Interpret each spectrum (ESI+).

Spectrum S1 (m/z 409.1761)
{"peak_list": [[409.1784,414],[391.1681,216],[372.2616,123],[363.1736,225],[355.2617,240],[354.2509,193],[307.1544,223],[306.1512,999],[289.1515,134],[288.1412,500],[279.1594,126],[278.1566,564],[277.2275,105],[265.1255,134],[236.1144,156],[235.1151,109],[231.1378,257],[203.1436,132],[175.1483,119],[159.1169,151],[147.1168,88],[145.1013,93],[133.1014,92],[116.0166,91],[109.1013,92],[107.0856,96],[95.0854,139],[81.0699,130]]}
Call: Precursor loses H2O to 391.1681. Low-mass fragments fit 159.1169 C12H15+, 147.1168 C11H15+, 145.1013 C11H13+, 133.1014 C10H13+, 109.1013 C8H13+, 107.0856 C8H11+, 95.0854 C7H11+, 81.0699 C6H9+. Tentative formulas, best first: C20H29N2O5S+ (86% of fragment height). RT 4.2 min.

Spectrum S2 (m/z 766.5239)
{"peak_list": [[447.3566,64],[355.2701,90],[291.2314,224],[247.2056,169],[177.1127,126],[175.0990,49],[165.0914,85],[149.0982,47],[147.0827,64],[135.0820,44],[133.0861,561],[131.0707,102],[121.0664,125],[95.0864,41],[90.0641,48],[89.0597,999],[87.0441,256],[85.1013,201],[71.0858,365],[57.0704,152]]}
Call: [M+NH4]+ of C39H72O13; a weak lead is CCCCCCCCCc1ccc(OCCOCCOCCOCCOCCOCCOCCOCCOCCOCCOCCOCCO)cc1 or something close to it. Estimated probability 0.52. RT 5.4 min.
Possible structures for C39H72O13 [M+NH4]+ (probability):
33% CCCCCCCCCc1ccc(OCCOCCOCCOCCOCCOCCOCCOCCOCCOCCOCCOCCO)cc1
4% CCCCCCC(C)(C)c1ccc(OCCOCCOCCOCCOCCOCCOCCOCCOCCOCCOCCOCCO)cc1
63% not listed
Annotated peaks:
291.2314 C19H31O2+
247.2056 C17H27O+
177.1127 C8H17O4+
165.0914 C10H13O2+
133.0861 C6H13O3+
131.0707 C6H11O3+
95.0864 C7H11+
89.0597 C4H9O2+
87.0441 C4H7O2+
85.1013 C6H13+
71.0858 C5H11+
57.0704 C4H9+

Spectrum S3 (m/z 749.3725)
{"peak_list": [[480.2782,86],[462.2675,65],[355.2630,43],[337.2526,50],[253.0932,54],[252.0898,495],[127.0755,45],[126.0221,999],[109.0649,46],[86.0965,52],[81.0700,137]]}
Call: Low-mass fragments fit 86.0965 C5H12N+, 81.0700 C6H9+. RT 3.6 min.

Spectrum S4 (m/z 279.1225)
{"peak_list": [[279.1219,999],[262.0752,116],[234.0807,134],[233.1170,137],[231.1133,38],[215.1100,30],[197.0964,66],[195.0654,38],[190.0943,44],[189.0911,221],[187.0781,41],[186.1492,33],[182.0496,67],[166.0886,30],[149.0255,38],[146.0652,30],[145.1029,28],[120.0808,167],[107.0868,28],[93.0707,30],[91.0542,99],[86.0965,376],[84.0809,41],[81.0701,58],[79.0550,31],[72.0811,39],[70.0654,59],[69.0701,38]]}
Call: Precursor loses CH2O2 to 233.1170. Low-mass fragments fit 120.0808 C8H10N+, 107.0868 C8H11+, 93.0707 C7H9+, 91.0542 C7H7+, 86.0965 C5H12N+, 84.0809 C5H10N+, 81.0701 C6H9+, 79.0550 C6H7+, 72.0811 C4H10N+, 70.0654 C4H8N+, 69.0701 C5H9+. RT 2.7 min.

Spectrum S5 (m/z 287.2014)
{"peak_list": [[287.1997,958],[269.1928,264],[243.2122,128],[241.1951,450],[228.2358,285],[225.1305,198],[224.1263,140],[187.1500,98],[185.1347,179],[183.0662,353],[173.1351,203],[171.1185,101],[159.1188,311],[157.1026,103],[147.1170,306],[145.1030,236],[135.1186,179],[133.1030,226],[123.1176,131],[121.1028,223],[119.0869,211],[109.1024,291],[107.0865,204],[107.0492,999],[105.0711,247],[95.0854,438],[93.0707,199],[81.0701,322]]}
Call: Ion formula C19H27O2+; adduct and structure open. A better scan would help confirm this. Estimated probability 0.92. RT 4.3 min.
Annotated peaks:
287.1997 precursor
243.2122 C18H27+ loss of CO2
241.1951 C18H25+ loss of CH2O2
147.1170 C11H15+ loss of C8H12O2
123.1176 C9H15+ loss of C10H12O2
109.1024 C8H13+ loss of C11H14O2
107.0865 C8H11+ loss of C11H16O2
107.0492 C7H7O+ loss of C12H20O
105.0711 C8H9+ loss of C11H18O2
95.0854 C7H11+ loss of C12H16O2
93.0707 C7H9+ loss of C12H18O2
81.0701 C6H9+

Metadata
Sample origin: Mus musculus
Acquired on: Q-Exactive
Preparation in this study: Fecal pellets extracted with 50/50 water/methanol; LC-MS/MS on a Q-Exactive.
Dose: 8 weeks
Cage: 2
Extract: 50/50 water/methanol
Setting: In chamber
Latitude and longitude as deposited: 32.84 N, 117.26 W
Genotype: LDLR knockout
Treatment: intermittent hypoxia (IHH)
Time: collection 10
Material: feces
Medium: high-fat diet
Project: Mouse Fecal Metabolites
